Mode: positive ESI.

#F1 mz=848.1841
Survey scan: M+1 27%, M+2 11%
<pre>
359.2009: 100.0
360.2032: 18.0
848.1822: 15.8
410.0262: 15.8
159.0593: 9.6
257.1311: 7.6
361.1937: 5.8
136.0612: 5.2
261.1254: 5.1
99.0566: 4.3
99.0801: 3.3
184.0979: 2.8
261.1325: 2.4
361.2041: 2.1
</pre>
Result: Tentative composition C27H45N7O16P3S+. RT 7.3 min. CE 15.
Possible structures (probability): hexanoyl-CoA, CCCCCC(=O)SCCNC(=O)CCNC(=O)C(O)C(C)(C)COP(=O)(O)OP(=O)(O)OCC1OC(n2cnc3c(N)ncnc32)C(O)C1OP(=O)(O)O as [M+H-H2O]+, p=0.10 | CCCCCC(=O)SCCNC(=O)CCNC(=O)C(O)C(C)(C)COP(=O)(O)OP(=O)(O)OCC1OC(n2cnc3c(N)ncnc32)=CC1OP(=O)(O)O as [M+H]+ (in silico), p=0.09 | not listed, p=0.81

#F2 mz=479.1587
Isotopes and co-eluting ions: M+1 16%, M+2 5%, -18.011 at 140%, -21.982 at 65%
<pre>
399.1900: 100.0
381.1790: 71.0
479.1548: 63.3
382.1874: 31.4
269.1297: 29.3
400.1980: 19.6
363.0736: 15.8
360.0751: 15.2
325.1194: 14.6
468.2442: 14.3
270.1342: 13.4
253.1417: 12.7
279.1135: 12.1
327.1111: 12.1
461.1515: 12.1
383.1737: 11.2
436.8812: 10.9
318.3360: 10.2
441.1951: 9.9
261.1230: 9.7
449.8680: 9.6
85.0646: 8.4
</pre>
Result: Mass differences fit HPO3 to 399.1900, H3PO4 to 381.1790. RT 7.4 min. CE 15.

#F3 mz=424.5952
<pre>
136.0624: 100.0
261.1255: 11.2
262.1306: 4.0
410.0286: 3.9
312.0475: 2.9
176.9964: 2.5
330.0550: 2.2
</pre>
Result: Reads as multiply charged ion. This ion alone may not settle the call. RT 7.4 min. CE 15.

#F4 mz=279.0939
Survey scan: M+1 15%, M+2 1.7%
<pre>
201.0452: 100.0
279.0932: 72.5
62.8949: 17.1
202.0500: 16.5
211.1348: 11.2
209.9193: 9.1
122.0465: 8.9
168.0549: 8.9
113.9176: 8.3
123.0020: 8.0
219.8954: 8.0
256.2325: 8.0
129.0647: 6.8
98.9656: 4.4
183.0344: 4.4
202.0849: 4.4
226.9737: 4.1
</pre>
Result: Mass differences fit C6H6 to 201.0452. [M+H]+ of C18H15OP, probably Triphenylphosphine oxide, O=P(c1ccccc1)(c1ccccc1)c1ccccc1. Likely class: Benzene and substituted derivatives. RT 2.2 min. CE 15.
Possible structures for C18H15OP [M+H]+ (probability): Triphenylphosphine oxide, O=P(c1ccccc1)(c1ccccc1)c1ccccc1, p=0.71 | not listed, p=0.29

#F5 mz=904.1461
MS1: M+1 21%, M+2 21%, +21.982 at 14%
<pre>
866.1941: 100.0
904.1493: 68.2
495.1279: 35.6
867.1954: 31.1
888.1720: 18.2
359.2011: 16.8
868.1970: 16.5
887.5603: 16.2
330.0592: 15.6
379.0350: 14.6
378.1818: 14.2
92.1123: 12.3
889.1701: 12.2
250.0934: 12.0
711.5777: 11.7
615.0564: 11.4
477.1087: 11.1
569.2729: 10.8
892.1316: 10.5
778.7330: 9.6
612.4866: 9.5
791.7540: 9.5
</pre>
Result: Ion formula C27H46KN7O17P3S+; adduct and structure open. This ion alone may not settle the call. Much of the strong signal is not assigned to this ion. RT 7.5 min. CE 15.

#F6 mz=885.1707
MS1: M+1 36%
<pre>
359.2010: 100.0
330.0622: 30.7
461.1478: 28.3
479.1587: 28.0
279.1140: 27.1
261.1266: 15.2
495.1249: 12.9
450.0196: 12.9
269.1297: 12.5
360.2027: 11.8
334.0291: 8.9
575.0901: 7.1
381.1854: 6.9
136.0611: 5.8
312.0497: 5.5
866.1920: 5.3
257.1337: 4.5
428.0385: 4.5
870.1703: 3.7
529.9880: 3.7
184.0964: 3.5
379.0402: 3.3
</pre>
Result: Reads as multiply charged ion. This ion alone may not settle the call. RT 7.3 min. CE 15.

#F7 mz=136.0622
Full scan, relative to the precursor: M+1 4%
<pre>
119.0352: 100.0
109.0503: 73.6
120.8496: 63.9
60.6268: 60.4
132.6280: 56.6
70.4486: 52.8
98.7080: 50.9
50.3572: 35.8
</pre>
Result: Mass differences fit NH3 to 119.0352, HCN to 109.0503. Ion formula C5H6N5+; adduct and structure open. Much of the strong signal is not assigned to this ion. RT 7.3 min. CE 15.

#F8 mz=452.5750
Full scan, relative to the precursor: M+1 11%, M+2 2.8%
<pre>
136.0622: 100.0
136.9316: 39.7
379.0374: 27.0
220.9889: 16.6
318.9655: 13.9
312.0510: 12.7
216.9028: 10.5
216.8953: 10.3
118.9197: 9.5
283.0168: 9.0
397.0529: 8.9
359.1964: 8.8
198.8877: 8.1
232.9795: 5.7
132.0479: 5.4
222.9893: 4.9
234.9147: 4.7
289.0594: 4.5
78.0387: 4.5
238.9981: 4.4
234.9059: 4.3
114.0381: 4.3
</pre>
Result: Reads as multiply charged ion. This ion alone may not settle the call. RT 7.3 min. CE 15.

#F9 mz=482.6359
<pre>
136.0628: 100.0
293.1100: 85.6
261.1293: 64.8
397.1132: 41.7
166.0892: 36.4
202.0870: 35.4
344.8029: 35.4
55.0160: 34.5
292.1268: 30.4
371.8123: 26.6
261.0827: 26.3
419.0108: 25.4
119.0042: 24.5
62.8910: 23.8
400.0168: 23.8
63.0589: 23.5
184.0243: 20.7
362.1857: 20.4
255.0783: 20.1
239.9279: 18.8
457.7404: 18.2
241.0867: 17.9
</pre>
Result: Reads as multiply charged ion. This ion alone may not settle the call. RT 7.9 min. CE 15.

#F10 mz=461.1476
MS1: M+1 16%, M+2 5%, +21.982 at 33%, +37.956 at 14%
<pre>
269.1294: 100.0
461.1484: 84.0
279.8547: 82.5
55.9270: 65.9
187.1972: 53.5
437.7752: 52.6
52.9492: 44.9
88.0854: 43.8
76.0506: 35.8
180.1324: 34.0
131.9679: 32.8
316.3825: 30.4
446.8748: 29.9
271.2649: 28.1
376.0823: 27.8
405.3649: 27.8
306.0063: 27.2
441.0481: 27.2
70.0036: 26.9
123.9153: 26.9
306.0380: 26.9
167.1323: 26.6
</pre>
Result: Not annotated. RT 8.3 min. CE 15.

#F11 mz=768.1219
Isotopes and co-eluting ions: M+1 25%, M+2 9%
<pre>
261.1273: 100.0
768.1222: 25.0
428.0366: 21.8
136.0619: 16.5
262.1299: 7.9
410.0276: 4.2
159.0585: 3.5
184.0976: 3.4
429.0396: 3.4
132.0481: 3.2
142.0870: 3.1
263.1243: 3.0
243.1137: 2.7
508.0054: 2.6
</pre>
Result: Ion C21H37N7O16P3S+, likely [M+H]+ of C21H36N7O16P3S; structure open. Likely class: Purine nucleotides. RT 7.2 min. CE 15.
Possible structures for C21H36N7O16P3S [M+H]+ (probability): Coenzyme a, CC(C)(COP(=O)(O)OP(=O)(O)OCC1OC(n2cnc3c(N)ncnc32)C(O)C1OP(=O)(O)O)C(O)C(=O)NCCC(=O)NCCS, p=0.30 | not listed, p=0.70

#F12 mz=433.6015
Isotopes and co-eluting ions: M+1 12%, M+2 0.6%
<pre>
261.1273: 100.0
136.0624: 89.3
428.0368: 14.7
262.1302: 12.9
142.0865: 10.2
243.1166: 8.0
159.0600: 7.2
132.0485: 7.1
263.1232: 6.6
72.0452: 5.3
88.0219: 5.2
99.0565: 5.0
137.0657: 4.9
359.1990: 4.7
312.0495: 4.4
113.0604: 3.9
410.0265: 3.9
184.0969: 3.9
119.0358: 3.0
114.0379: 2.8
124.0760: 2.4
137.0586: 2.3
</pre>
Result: Reads as multiply charged ion. This ion alone may not settle the call. RT 7.4 min. CE 15.

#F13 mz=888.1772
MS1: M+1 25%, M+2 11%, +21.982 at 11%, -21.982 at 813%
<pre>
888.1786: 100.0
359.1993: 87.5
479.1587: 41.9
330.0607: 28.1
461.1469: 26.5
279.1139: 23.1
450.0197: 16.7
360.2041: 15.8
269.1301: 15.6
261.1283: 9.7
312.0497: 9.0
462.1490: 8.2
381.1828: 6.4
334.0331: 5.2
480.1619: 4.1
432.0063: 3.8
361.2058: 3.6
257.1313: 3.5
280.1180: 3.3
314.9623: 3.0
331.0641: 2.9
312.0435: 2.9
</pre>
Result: Ion C27H46N7NaO17P3S+, likely [M+Na]+ of C27H46N7O17P3S; structure open. RT 7.2 min. CE 15.
Possible structures for C27H46N7O17P3S [M+Na]+ (probability): hexanoyl-CoA, CCCCCC(=O)SCCNC(=O)CCNC(=O)C(O)C(C)(C)COP(=O)(O)OP(=O)(O)OCC1OC(n2cnc3c(N)ncnc32)C(O)C1OP(=O)(O)O, p=0.14 | 4-methylpentanoyl-CoA, CC(C)CCC(=O)SCCNC(=O)CCNC(=O)C(O)C(C)(C)COP(=O)(O)OP(=O)(O)OCC1OC(n2cnc3c(N)ncnc32)C(O)C1OP(=O)(O)O, p=0.07 | CCC(C)CC(=O)SCCNC(=O)CCNC(=O)C(O)C(C)(C)COP(=O)(O)OP(=O)(O)OCC1OC(n2cnc3c(N)ncnc32)C(O)C1OP(=O)(O)O, p=0.04 | CCC(CC)C(=O)SCCNC(=O)CCNC(=O)C(O)C(C)(C)COP(=O)(O)OP(=O)(O)OCC1OC(n2cnc3c(N)ncnc32)C(O)C1OP(=O)(O)O, p=0.03 | not listed, p=0.72

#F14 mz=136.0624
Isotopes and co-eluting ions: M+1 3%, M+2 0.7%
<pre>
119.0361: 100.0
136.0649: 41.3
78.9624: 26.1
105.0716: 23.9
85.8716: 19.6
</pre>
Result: Mass differences fit NH3 to 119.0361. Tentative composition C5H6N5+. RT 7.5 min. CE 15.

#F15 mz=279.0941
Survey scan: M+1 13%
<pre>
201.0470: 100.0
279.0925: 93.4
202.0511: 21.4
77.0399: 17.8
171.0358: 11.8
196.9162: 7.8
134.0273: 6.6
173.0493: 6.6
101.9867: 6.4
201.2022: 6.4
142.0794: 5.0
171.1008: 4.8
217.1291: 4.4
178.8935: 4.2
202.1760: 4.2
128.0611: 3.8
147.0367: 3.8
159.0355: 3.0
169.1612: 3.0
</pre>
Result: Mass differences fit C6H6 to 201.0470. Tentatively Triphenylphosphine oxide, O=P(c1ccccc1)(c1ccccc1)c1ccccc1 (C18H15OP, [M+H]+). Likely class: Benzene and substituted derivatives. RT 5.4 min. CE 15.
Possible structures for C18H15OP [M+H]+ (probability): Triphenylphosphine oxide, O=P(c1ccccc1)(c1ccccc1)c1ccccc1, p=0.68 | not listed, p=0.32

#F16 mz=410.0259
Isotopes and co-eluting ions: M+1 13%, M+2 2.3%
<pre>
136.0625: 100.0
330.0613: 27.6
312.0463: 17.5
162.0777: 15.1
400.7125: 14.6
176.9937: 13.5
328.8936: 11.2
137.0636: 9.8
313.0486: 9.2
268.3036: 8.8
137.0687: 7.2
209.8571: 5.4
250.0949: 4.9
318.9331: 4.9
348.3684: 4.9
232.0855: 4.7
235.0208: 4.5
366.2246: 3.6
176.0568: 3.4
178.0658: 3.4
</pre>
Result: Mass differences fit HPO3 to 330.0613, H3PO4 to 312.0463. Ion formula C10H14N5O9P2+; adduct and structure open. RT 7.3 min. CE 15.

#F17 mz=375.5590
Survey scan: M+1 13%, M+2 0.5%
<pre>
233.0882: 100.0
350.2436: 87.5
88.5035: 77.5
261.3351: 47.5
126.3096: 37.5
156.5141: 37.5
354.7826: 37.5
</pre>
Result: Reads as multiply charged ion. This ion alone may not settle the call. RT 7.4 min. CE 15.

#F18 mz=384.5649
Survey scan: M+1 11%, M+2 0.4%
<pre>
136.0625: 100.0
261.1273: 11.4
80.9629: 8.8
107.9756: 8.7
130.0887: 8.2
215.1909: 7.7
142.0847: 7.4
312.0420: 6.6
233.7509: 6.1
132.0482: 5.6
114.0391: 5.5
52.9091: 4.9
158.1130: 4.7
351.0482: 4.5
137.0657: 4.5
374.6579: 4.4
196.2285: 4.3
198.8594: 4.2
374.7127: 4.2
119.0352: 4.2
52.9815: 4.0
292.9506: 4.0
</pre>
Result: Reads as multiply charged ion. This ion alone may not settle the call. RT 7.4 min. CE 15.

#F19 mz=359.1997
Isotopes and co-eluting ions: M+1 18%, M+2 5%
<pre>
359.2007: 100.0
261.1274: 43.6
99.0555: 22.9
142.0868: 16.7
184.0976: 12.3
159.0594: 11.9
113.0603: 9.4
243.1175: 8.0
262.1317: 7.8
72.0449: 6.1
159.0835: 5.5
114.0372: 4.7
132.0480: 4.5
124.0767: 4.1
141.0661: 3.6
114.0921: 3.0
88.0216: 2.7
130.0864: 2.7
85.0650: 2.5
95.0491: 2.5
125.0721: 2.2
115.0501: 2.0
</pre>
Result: Tentative formulas, best first: C17H31N2O4S+ (score 0.30, explains 100%). RT 7.3 min. CE 15.

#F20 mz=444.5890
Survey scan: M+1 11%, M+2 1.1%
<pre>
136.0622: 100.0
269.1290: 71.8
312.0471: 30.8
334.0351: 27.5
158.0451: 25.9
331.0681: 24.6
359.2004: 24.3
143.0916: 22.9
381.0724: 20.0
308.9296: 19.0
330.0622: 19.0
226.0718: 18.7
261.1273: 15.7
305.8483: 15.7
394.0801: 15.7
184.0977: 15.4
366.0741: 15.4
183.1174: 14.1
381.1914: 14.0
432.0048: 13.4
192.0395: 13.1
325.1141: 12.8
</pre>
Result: Reads as multiply charged ion. This ion alone may not settle the call. RT 7.4 min. CE 15.

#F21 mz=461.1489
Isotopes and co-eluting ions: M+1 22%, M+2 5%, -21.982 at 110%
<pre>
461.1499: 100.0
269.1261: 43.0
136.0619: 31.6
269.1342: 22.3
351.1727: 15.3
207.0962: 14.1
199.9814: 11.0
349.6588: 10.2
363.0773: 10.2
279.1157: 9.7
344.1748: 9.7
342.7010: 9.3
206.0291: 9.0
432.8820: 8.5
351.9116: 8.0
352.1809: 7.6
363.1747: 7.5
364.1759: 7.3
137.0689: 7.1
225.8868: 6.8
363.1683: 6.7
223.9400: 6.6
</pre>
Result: Mass differences fit H3PO4 to 363.1747, H3PO4 to 363.1683. RT 7.4 min. CE 15.

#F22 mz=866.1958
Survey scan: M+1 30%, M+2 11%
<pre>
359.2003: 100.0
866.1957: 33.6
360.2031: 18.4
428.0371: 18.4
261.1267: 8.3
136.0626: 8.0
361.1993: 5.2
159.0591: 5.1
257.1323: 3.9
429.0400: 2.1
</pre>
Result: [M+H]+ of C27H46N7O17P3S; a weak lead is hexanoyl-CoA, CCCCCC(=O)SCCNC(=O)CCNC(=O)C(O)C(C)(C)COP(=O)(O)OP(=O)(O)OCC1OC(n2cnc3c(N)ncnc32)C(O)C1OP(=O)(O)O or something close to it. Likely class: Fatty Acyls. RT 7.4 min. CE 15.
Possible structures for C27H46N7O17P3S [M+H]+ (probability): hexanoyl-CoA, CCCCCC(=O)SCCNC(=O)CCNC(=O)C(O)C(C)(C)COP(=O)(O)OP(=O)(O)OCC1OC(n2cnc3c(N)ncnc32)C(O)C1OP(=O)(O)O, p=0.41 | 4-methylpentanoyl-CoA, CC(C)CCC(=O)SCCNC(=O)CCNC(=O)C(O)C(C)(C)COP(=O)(O)OP(=O)(O)OCC1OC(n2cnc3c(N)ncnc32)C(O)C1OP(=O)(O)O, p=0.16 | CCC(CC)C(=O)SCCNC(=O)CCNC(=O)C(O)C(C)(C)COP(=O)(O)OP(=O)(O)OCC1OC(n2cnc3c(N)ncnc32)C(O)C1OP(=O)(O)O, p=0.07 | CCC(C)CC(=O)SCCNC(=O)CCNC(=O)C(O)C(C)(C)COP(=O)(O)OP(=O)(O)OCC1OC(n2cnc3c(N)ncnc32)C(O)C1OP(=O)(O)O, p=0.06 | CCCC(C)C(=O)SCCNC(=O)CCNC(=O)C(O)C(C)(C)COP(=O)(O)OP(=O)(O)OCC1OC(n2cnc3c(N)ncnc32)C(O)C1OP(=O)(O)O, p=0.03 | not listed, p=0.27

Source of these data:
Mass spectrometer: Waters SYNAPT G2-S
